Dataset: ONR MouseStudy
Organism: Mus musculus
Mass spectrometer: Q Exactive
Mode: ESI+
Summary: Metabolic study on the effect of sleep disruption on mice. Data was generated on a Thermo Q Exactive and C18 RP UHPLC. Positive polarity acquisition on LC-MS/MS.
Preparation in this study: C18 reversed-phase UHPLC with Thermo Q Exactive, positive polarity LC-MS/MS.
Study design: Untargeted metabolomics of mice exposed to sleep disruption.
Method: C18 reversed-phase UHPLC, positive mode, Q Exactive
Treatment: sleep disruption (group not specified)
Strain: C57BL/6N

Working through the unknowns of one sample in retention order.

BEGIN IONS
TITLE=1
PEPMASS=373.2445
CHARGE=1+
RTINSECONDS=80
60.0449 3
70.0655 28 C4H8N+
72.0811 16 C4H10N+
84.0444 16 C4H6NO+
84.0809 37 C5H10N+
86.0602 8 C4H8NO+
86.0966 100 C5H12N+
110.0711 7 C5H8N3+
114.0664 22 C4H8N3O+
116.0707 22 C5H10NO2+
128.0704 5 C6H10NO2+
129.1025 12 C6H13N2O+
130.0499 37 C5H8NO3+
130.0861 11 C6H12NO2+
132.0656 10 C5H10NO3+
147.0765 70 C5H11N2O3+
164.1069 5 C10H14NO+
199.1806 34 C11H23N2O+
227.1754 11 C12H23N2O2+
260.1597 9 C11H22N3O4+
327.1198 6
345.1317 3
END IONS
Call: Tentatively Ile-Ile-Gln, CCC(C)C(N)C(=O)NC(C(=O)NC(CCC(N)=O)C(=O)O)C(C)CC or a related isomer (C17H32N4O5, [M+H]+).
Possible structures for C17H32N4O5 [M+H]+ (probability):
  0.12 Ile-Ile-Gln, CCC(C)C(N)C(=O)NC(C(=O)NC(CCC(N)=O)C(=O)O)C(C)CC
  0.04 Ile-Leu-Gln, CCC(C)C(N)C(=O)NC(CC(C)C)C(=O)NC(CCC(N)=O)C(=O)O
  0.03 Leu-Leu-Gln, CC(C)CC(N)C(=O)NC(CC(C)C)C(=O)NC(CCC(N)=O)C(=O)O
  0.81 not listed

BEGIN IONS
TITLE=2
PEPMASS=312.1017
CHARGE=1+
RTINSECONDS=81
70.0655 50 C4H8N+
72.0812 18 C4H10N+
84.0809 62 C5H10N+
86.0965 19 C5H12N+
98.0600 15 C5H8NO+
110.0714 16 C5H8N3+
112.1123 15 C7H14N+
116.0707 68 C5H10NO2+
120.0807 11 C8H10N+
123.0440 18 C7H7O2+
126.0547 11 C6H8NO2+
130.0865 14 C6H12NO2+
151.0504 36 C7H7N2O2+
169.0430 23 C7H9N2OS+
169.1335 29
197.0379 21 C8H9N2O2S+
197.1286 18 C10H17N2O2+
241.1551 18
266.1133 100 C12H16N3O4+ loss of CH2S
267.1158 14
295.0955 21
312.1044 29 C13H18N3O4S+ (precursor)
END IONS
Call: Tentative composition C13H18N3O4S+.

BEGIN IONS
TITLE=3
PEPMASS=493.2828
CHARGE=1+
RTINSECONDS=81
70.0655 11 C4H8N+
72.0810 6 C4H10N+
84.0810 16 C5H10N+
86.0968 6 C5H12N+
98.0965 9 C6H12N+
100.0756 6 C5H10NO+
112.1121 25 C7H14N+
116.0706 7 C5H10NO2+
129.1386 21 C7H17N2+
155.1179 16 C8H15N2O+
198.1601 11 C10H20N3O+
212.1761 10 C11H22N3O+
229.2027 6 C11H25N4O+
240.1703 7 C12H22N3O2+
251.0706 9 C16H11O3+
265.0840 9 C15H11N3O2+•
322.1437 4 C20H20NO3+
348.1229 4 C21H18NO4+
365.0979 12
464.2530 10 C27H34N3O4+ loss of CH3N
476.2549 8 C28H34N3O4+ loss of NH3
493.2815 100 C28H37N4O4+ (precursor)
END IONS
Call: Tentatively O=C1CC2NCCCNCCCCN(CCCN1)C(=O)C1c3c(cccc32)OC1c1ccc(O)cc1 or a related isomer (C28H36N4O4, [M+H]+).
Possible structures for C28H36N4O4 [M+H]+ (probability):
  0.30 O=C1C2c3cc(ccc3OC2c2ccc(O)cc2)C2CC(O)=NCCCN1CCCCNCCCN2
  0.18 O=C1CC2NCCCNCCCCN(CCCN1)C(=O)C1c3c(cccc32)OC1c1ccc(O)cc1
  0.08 O=C1CC2NCCCNCCCCN(CCCN1)C(=O)C=Cc1ccc(O)c(c1)Oc1ccc2cc1
  0.44 not listed

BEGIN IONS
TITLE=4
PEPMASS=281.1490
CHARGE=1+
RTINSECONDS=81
70.0654 6 C4H8N+
72.0811 6 C4H10N+
84.0809 11 C5H10N+
86.0965 7 C5H12N+
87.0442 12 C4H7O2+
88.0758 4 C4H10NO+
109.0762 4 C6H9N2+
116.0704 3 C5H10NO2+
120.0808 6 C8H10N+
129.1023 3 C6H13N2O+
147.0917 6 C9H11N2+
177.1023 4 C10H13N2O+
195.1129 28 C10H15N2O2+ loss of C4H6O2
196.1163 3
221.1285 3 C12H17N2O2+ loss of C2H4O2
222.0758 5 C11H12NO4+ loss of C3H9N
246.0768 6
258.0288 2
262.0691 4
264.0873 3
264.1202 3
281.1492 100 C14H21N2O4+ (precursor)
END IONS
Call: C14H21N2O4+; most likely C14H20N2O4 as [M+H]+. No structure assigned. A better scan would help confirm this.

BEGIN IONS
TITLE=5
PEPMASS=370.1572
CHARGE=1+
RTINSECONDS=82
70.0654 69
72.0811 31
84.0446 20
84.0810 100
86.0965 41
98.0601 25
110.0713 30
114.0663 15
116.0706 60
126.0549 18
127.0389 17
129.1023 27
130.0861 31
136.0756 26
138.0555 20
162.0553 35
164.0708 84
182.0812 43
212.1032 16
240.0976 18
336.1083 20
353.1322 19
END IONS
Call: Losses from the precursor: NH3 to 353.1322. Fragments with one fitting formula: 138.0555 C7H8NO2+, 129.1023 C6H13N2O+, 116.0706 C5H10NO2+, 110.0713 C5H8N3+, 98.0601 C5H8NO+, 86.0965 C5H12N+, 84.0810 C5H10N+, 84.0446 C4H6NO+, 72.0811 C4H10N+, 70.0654 C4H8N+. Commonly read as 110.0713 (histidine immonium), 86.0965 (leucine or isoleucine immonium), 84.0810 (lysine or pipecolate immonium), though other structures fit. Ranked ion formulas (unconfirmed): C14H25N3NaO7+ 0.15; C20H21FN3O3+ 0.12.

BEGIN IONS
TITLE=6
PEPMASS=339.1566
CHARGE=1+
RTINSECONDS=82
70.0654 79 C4H8N+
72.0810 30 C4H10N+
84.0447 23 C4H6NO+
84.0809 100 C5H10N+
86.0965 44 C5H12N+
110.0711 19
116.0706 45 C5H10NO2+
120.0807 29 C8H10N+
122.0710 20
128.0705 14 C6H10NO2+
130.0859 33 C6H12NO2+
136.0755 35 C8H10NO+
140.1070 18 C8H14NO+
152.0707 35 C8H10NO2+
164.0705 41 C9H10NO2+
182.0810 23 C9H12NO3+
193.0973 18 C10H13N2O2+
241.1161 18
303.1333 16 C16H19N2O4+ loss of 2 H2O
321.1441 16 C16H21N2O5+ loss of H2O
322.1750 14
339.1563 32 C16H23N2O6+ (precursor)
END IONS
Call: Tentative composition C16H23N2O6+.

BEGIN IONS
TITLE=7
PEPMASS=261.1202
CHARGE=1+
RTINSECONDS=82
70.0655 21 C4H8N+
72.0810 8 C4H10N+
84.0445 50 C4H6NO+
84.0809 32 C5H10N+
86.0966 73 C5H12N+
102.0550 14 C4H8NO2+
120.0806 11 C8H10N+
129.0655 7 C5H9N2O2+
129.1019 7 C6H13N2O+
130.0863 10 C6H12NO2+
132.0809 13 C9H10N+
132.1019 68
136.0756 11 C8H10NO+
141.0657 7 C6H9N2O2+
146.0601 33 C9H8NO+
188.0706 61 C11H10NO2+ loss of C3H7NO
197.1285 100
198.1317 12
214.0605 7
232.0717 22
243.1342 40
261.1238 34 C14H17N2O3+ (precursor)
END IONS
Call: C14H17N2O3+; most likely C14H16N2O3 as [M+H]+. No structure assigned.

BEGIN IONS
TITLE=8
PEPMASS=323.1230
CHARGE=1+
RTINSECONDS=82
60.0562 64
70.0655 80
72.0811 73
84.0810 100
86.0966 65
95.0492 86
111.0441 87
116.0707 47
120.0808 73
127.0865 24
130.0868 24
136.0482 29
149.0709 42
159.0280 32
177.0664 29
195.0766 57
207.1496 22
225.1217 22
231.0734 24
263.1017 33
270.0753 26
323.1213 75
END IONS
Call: Losses from the precursor: C2H4O2 to 263.1017, C6H10O4 to 177.0664. Ranked ion formulas (unconfirmed): C15H19N2O6+ 0.70. If right, neutral C15H18N2O6, [M+H]+. If C15H19N2O6+: main product ions: 270.0753 C15H12NO4+, 263.1017 C13H15N2O4+, 207.1496 C12H19N2O+, 195.0766 C9H11N2O3+, 177.0664 C9H9N2O2+, 159.0280 C6H7O5+, 149.0709 C8H9N2O+, 130.0868 C6H12NO2+, 127.0865 C6H11N2O+, 120.0808 C8H10N+, 116.0707 C5H10NO2+, 111.0441 C6H7O2+, 95.0492 C6H7O+, 86.0966 C5H12N+, 84.0810 C5H10N+, 72.0811 C4H10N+, 70.0655 C4H8N+.
